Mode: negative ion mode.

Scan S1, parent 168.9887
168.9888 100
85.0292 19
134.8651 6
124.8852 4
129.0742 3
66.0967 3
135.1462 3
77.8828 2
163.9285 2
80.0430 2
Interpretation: Reads as inorganic or metal-containing ion. This scan alone may not settle the call. RT 740 s. Energy setting: 35.

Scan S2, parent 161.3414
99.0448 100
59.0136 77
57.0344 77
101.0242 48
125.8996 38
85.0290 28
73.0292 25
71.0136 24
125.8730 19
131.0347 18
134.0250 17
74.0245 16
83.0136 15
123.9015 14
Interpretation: No confident formula. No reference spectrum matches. RT 740 s. Energy setting: 35.

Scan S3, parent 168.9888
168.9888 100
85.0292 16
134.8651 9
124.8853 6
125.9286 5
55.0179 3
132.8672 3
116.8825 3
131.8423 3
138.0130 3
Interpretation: Reads as inorganic or metal-containing ion. This scan alone may not settle the call. RT 741 s. Energy setting: 35.

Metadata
MS platform: Thermo Orbitrap Exploris 480
Preparation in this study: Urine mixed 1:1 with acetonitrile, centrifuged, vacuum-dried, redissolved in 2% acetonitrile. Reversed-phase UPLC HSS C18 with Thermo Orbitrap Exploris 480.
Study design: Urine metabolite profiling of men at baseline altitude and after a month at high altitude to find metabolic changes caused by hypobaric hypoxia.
Sample metadata: run type: pooled QC; chromatography: Reversed phase; ACQUITY UPLC HSS C18 (100 x 2.1mm,1.8um); material: Urine
Title: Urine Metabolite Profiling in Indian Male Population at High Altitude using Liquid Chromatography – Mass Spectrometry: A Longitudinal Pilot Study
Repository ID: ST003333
